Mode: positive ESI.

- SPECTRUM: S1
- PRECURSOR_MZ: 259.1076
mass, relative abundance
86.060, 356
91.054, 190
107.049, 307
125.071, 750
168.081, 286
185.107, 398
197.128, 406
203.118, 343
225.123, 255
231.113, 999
Precursor loses CO to 231.113, C2H2O3 to 185.107. Small ions: 125.071 C6H9N2O+, 107.049 C7H7O+, 91.054 C7H7+, 86.060 C4H8NO+. Observed at 0.7 min.

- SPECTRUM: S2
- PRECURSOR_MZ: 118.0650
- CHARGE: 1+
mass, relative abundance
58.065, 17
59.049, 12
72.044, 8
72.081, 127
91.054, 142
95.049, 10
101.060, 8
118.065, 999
Composition C8H8N+; not identified further. Possibly formed in the source. Observed at 0.7 min.

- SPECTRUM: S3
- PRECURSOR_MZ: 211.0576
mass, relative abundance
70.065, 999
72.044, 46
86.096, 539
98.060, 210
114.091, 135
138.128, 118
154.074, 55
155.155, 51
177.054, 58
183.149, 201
Ranked ion formulas (unconfirmed): C6H15N2O2S2+ (score 0.08, explains 56%). Observed at 0.8 min.

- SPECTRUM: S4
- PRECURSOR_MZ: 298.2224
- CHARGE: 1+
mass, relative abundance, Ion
70.065, 349, C4H8N+
87.044, 370, C4H7O2+
89.060, 999, C4H9O2+
132.044, 257, 
133.086, 523, C6H13O3+
146.060, 337, 
165.066, 212, 
253.097, 310, 
253.164, 300, C11H25O6+ (loss of C2H7N)
275.118, 479, 
Tentative composition C13H32NO6+. Observed at 0.9 min.

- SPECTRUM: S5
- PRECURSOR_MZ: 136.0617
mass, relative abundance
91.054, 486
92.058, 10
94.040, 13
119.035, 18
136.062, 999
Composition C5H6N5+; not identified further. Observed at 1.0 min.

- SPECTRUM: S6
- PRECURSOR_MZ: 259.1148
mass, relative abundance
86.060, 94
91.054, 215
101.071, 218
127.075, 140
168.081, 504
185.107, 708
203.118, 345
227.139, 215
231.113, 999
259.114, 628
Small ions: 101.071 C4H9N2O+, 91.054 C7H7+, 86.060 C4H8NO+. Observed at 1.2 min.

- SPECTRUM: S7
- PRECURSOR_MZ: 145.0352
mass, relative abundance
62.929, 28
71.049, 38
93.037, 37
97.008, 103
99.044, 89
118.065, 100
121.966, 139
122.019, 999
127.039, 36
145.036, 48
Small ions: 99.044 C5H7O2+. Observed at 1.2 min.

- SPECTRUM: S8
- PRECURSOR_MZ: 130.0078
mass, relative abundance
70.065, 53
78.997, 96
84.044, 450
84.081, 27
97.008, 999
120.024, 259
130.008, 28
Likely aluminium adduct ion: AlC3H5NO3+. Observed at 1.2 min.

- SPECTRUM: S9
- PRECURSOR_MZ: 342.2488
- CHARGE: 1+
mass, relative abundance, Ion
80.948, 224, 
82.945, 140, 
87.044, 210, C4H7O2+
89.060, 999, C4H9O2+
133.086, 767, C6H13O3+
147.102, 125, C7H15O3+
177.113, 153, C8H17O4+
195.123, 121, C8H19O5+
297.191, 258, C13H29O7+ (loss of C2H7N)
319.051, 241, 
Likely formula C15H32O7 ([M+NH4]+, ion C15H36NO7+). Observed at 1.2 min.

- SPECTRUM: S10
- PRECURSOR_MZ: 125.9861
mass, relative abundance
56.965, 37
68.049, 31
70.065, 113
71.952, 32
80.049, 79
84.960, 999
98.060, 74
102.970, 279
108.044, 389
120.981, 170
Likely calcium adduct ion: CaC3H4NO2+. Observed at 1.3 min.

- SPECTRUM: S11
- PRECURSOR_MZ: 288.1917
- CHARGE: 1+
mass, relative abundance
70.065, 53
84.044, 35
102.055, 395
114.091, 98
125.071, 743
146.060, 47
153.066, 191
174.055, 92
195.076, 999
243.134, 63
Small ions: 125.071 C6H9N2O+, 114.091 C6H12NO+, 102.055 C4H8NO2+, 70.065 C4H8N+. Observed at 1.4 min.

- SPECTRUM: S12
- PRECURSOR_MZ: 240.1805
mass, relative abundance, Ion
59.049, 85, C3H7O+
73.028, 161, C3H5O2+
89.060, 999, C4H9O2+
90.063, 348, 
103.075, 93, C5H11O2+
133.086, 425, 
134.089, 171, 
181.076, 477, 
195.123, 683, C8H19O5+ (loss of C2H7N)
217.039, 82, 
Tentative composition C10H26NO5+. Observed at 1.5 min.
Chance of each structure for C10H22O5 [M+NH4]+: 3,6,9,12-Tetraoxatetradecan-1-ol, CCOCCOCCOCCOCCO 0.44; other 0.56

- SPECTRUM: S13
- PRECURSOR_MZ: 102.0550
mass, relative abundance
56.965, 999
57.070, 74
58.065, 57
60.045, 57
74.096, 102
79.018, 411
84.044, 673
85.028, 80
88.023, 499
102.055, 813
Composition C4H8NO2+; not identified further. Possibly formed in the source. Observed at 1.5 min.

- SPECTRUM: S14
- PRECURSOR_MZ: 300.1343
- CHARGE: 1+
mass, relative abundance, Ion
70.065, 514, C4H8N+
139.086, 329, C7H11N2O+
155.082, 324, C7H11N2O2+
157.076, 393, C10H9N2+
167.081, 284, C8H11N2O2+
175.087, 502, C10H11N2O+
254.129, 236, C15H16N3O+ (loss of CH2O2)
280.097, 393, 
282.124, 999, C16H16N3O2+ (loss of H2O)
300.134, 957, precursor
Tentatively O=C1C2CC3(O)c4ccccc4NC3N2C(=O)C2CCCN12 or a related isomer (C16H17N3O3, [M+H]+). Class: Indoles and derivatives. Observed at 1.5 min.
Chance of each structure for C16H17N3O3 [M+H]+: O=C1C2CC3(O)c4ccccc4NC3N2C(=O)C2CCCN12 0.52; other 0.48

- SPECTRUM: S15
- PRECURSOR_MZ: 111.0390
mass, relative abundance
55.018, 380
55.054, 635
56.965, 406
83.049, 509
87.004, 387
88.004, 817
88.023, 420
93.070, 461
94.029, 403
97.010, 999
Unassigned. Observed at 1.7 min.

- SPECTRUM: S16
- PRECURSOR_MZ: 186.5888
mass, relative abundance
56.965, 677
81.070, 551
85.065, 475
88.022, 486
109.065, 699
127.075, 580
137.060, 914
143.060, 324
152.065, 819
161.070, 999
No annotation. Observed at 1.7 min.

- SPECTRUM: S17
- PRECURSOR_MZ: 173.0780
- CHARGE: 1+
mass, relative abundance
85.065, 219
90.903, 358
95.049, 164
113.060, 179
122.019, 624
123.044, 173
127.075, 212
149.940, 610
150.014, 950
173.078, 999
Tentative composition C6H14NaO4+. The call may need more than this one scan. Much of the strong signal is not assigned to this ion. Observed at 1.8 min.

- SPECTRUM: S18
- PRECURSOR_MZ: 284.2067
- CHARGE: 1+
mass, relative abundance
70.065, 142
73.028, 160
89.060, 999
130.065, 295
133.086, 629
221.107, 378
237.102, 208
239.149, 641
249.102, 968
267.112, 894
Composition C12H30NO6+; not identified further. This scan alone may not settle the call. Observed at 1.9 min.

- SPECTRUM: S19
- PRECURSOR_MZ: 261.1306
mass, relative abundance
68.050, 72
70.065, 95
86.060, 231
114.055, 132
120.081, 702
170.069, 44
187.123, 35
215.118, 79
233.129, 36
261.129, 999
Small ions: 120.081 C8H10N+, 114.055 C5H8NO2+, 86.060 C4H8NO+, 70.065 C4H8N+, 68.050 C4H6N+. Observed at 1.9 min.

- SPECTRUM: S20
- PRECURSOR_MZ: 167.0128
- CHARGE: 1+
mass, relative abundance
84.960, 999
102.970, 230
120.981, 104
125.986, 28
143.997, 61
Reads as inorganic or metal-containing ion. Observed at 2.0 min.

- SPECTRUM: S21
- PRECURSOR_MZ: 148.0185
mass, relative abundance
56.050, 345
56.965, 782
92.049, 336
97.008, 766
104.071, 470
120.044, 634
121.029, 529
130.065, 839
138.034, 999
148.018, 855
Small ions: 56.050 C3H6N+. Observed at 2.2 min.

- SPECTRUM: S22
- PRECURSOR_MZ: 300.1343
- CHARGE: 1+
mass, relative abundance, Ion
70.065, 422, C4H8N+
89.060, 461, 
133.086, 239, 
139.086, 278, C7H11N2O+
155.081, 307, C7H11N2O2+
157.076, 342, C10H9N2+
167.081, 214, C8H11N2O2+
175.086, 463, C10H11N2O+
282.123, 999, C16H16N3O2+ (loss of H2O)
300.134, 943, precursor
Tentatively O=C1C2CC3(O)c4ccccc4NC3N2C(=O)C2CCCN12 or a related isomer (C16H17N3O3, [M+H]+). Class: Indoles and derivatives. Observed at 2.2 min.
Chance of each structure for C16H17N3O3 [M+H]+: O=C1C2CC3(O)c4ccccc4NC3N2C(=O)C2CCCN12 0.51; other 0.49

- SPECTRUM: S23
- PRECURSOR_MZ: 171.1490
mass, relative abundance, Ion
72.044, 592, C3H6NO+ (loss of C6H13N)
86.096, 557, C5H12N+ (loss of C4H7NO)
89.071, 713, C3H9N2O+ (loss of C6H10)
97.008, 914, 
111.044, 575, 
120.024, 406, 
126.091, 408, C7H12NO+ (loss of C2H7N)
130.008, 454, 
148.018, 893, 
171.149, 999, precursor
Likely formula C9H18N2O ([M+H]+, ion C9H19N2O+). This scan alone may not settle the call. Observed at 2.4 min.
Chance of each structure for C9H18N2O [M+H]+: 3-Cyclohexyl-1,1-dimethylurea, CN(C)C(=O)NC1CCCCC1 0.35; other 0.65

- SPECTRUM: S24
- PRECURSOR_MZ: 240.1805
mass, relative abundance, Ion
73.028, 118, C3H5O2+
89.060, 999, C4H9O2+
90.063, 287, 
105.070, 78, C8H9+
107.070, 91, C4H11O3+
133.086, 396, 
134.089, 107, 
177.112, 74, C8H17O4+ (loss of C2H9NO)
184.969, 81, 
195.123, 789, C8H19O5+ (loss of C2H7N)
Tentatively 3,6,9,12-Tetraoxatetradecan-1-ol, CCOCCOCCOCCOCCO or a related isomer (C10H22O5, [M+NH4]+). Class: Organooxygen compounds. Observed at 2.4 min.
Chance of each structure for C10H22O5 [M+NH4]+: 3,6,9,12-Tetraoxatetradecan-1-ol, CCOCCOCCOCCOCCO 0.44; other 0.56

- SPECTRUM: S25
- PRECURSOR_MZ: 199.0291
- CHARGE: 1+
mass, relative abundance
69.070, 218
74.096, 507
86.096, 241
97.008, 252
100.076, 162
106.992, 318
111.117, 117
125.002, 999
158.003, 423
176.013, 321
No annotation. Observed at 2.5 min.

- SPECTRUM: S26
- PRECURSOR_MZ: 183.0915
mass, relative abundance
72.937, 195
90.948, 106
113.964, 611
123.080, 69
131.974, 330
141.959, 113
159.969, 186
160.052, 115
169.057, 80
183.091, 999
Reads as inorganic or metal-containing ion. This scan alone may not settle the call. Observed at 2.5 min.

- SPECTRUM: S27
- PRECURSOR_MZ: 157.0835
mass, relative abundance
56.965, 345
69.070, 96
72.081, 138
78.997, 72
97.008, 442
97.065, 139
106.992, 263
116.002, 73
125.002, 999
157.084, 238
Tentative composition C6H14NaO3+. Much of the strong signal is not assigned to this ion. Observed at 2.5 min.

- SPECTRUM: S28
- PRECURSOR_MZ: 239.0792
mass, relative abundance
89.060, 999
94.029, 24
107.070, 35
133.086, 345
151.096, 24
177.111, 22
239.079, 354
Likely formula C12H12N2O2 ([M+Na]+, ion C12H12N2NaO2+). This ion alone may not settle the call. Observed at 2.6 min.

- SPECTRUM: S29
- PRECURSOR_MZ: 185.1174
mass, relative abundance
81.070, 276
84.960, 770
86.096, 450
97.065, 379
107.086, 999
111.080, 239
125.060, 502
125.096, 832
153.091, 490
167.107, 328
Precursor loses H2O to 167.107, CH4O to 153.091, C2H4O2 to 125.096. Small ions: 125.096 C8H13O+, 125.060 C7H9O2+, 111.080 C7H11O+, 107.086 C8H11+, 97.065 C6H9O+, 81.070 C6H9+. Observed at 2.6 min.

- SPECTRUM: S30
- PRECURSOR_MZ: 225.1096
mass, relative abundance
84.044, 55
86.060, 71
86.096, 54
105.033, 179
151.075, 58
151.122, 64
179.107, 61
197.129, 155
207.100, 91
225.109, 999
Precursor loses H2O to 207.100. Small ions: 151.122 C9H15N2+, 86.096 C5H12N+, 86.060 C4H8NO+. Observed at 2.6 min.

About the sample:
Sample origin: Bacillus stratosphericus
MS platform: Q Exactive Plus
Study design: Extracts of marine coral-associated bacterial isolates grown on different media were profiled by LC-MS/MS for molecular networking. The design is a survey of isolates rather than a controlled comparison.
Preparation in this study: Bacterial cultures extracted with ethyl acetate; Q Exactive Plus, electrospray positive mode.
This injection: material: bacterial culture extract from marine coral isolate; extract: ethyl acetate; method: Q Exactive Plus, positive ESI
Title: 18 Bacterial Strains 03092020
